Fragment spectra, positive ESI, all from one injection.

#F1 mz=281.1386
strong (>30%): 59.0500 [C3H7O+] 97.0655 [C6H9O+] 101.0604 [C5H9O2+] 111.0809 [C7H11O+] 113.0603 [C6H9O2+] 115.0759 [C6H11O2+] 123.0809 [C8H11O+] 264.0771 266.0724 281.1365 [C15H21O5+ precursor]
medium (5-30%): 55.0552 [C4H7+] 69.0707 [C5H9+] 71.0499 [C4H7O+] 83.0862 [C6H11+] 95.0863 [C7H11+] 99.0447 [C5H7O2+] 109.0653 [C7H9O+] 111.0446 [C6H7O2+] 121.1016 [C9H13+] 193.1228 [C12H17O2+ loss of C3H4O3] 208.8839 226.8942
ID: Tentative composition C15H21O5+. (p = 0.84). Retention time: 9.9 min.

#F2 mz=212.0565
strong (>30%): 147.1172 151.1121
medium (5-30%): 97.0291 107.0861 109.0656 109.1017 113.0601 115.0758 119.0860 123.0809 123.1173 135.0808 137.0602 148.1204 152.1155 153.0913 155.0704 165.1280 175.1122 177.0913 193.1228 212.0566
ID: Low-mass fragments fit 113.0601 C6H9O2+, 109.0656 C7H9O+, 97.0291 C5H5O2+. No formula scored well. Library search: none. Retention time: 9.9 min.

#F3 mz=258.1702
strong (>30%): 111.0446 [C6H7O2+] 113.0602 [C6H9O2+] 123.0809 [C8H11O+] 223.0970
medium (5-30%): 83.0499 [C5H7O+] 95.0862 [C7H11+] 97.0655 [C6H9O+] 101.0604 [C5H9O2+] 107.0861 [C8H11+] 109.0653 [C7H9O+] 111.0810 [C7H11O+] 121.1017 [C9H13+] 137.0965 [C9H13O+] 139.0757 [C8H11O2+] 152.0598 153.0914 [C9H13O2+] 165.0914 [C10H13O2+ loss of C3H11NO2] 174.0729 181.0865 [C10H13O3+ loss of C3H11NO] 196.0862 205.0862 241.1079
ID: Tentative composition C13H24NO4+. (p = 0.77). Retention time: 9.9 min.

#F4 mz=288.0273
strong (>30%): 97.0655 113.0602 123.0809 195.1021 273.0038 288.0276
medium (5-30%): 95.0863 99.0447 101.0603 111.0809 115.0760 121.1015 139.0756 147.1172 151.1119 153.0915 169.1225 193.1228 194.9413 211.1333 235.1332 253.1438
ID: Low-mass fragments fit 123.0809 C8H11O+, 113.0602 C6H9O2+, 101.0603 C5H9O2+, 99.0447 C5H7O2+, 97.0655 C6H9O+. No formula scored well. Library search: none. Retention time: 9.9 min.

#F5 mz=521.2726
strong (>30%): 63.0005 [C2H4Cl+] 89.0604 [C4H9O2+] 107.0264 [C4H8ClO+]
medium (5-30%): 87.0446 [C4H7O2+] 133.0862 [C6H13O3+] 151.0523 [C6H12ClO2+]
weak (<5%): 59.0500 64.0038 73.0657 86.0973 95.0863 97.0655 101.0605 115.0760 123.0813 130.1597 177.1125 195.0793 309.2805
ID: Tentative composition C22H46ClO11+. (p = 0.76). Retention time: 9.9 min.

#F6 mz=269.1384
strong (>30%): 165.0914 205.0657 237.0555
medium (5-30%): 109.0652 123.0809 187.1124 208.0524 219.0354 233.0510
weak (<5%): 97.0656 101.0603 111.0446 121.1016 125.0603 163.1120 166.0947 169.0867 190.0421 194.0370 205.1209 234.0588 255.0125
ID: Tentative composition C14H21O5+. This ion alone may not settle the call. Some main peaks are unassigned, so the spectrum may be mixed. Retention time: 9.9 min.

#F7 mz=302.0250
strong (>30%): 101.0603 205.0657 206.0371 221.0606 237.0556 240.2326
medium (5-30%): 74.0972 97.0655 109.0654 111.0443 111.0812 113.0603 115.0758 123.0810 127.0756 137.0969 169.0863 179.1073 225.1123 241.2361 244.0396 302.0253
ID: Likely metal adduct ion. (p = 0.62). Retention time: 9.9 min.

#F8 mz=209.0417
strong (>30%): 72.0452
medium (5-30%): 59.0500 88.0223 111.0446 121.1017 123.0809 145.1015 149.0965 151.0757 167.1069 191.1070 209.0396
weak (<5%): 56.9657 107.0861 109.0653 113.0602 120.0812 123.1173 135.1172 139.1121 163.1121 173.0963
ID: Low-mass fragments fit 111.0446 C6H7O2+, 59.0500 C3H7O+. Candidate ion formulas, none certain: C6H13N2O2S2+, score 0.13. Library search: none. Retention time: 9.9 min.

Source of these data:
Source given for the study: environmental samples
Material: fracking fluid
Method: amino acid targeted analysis
Project: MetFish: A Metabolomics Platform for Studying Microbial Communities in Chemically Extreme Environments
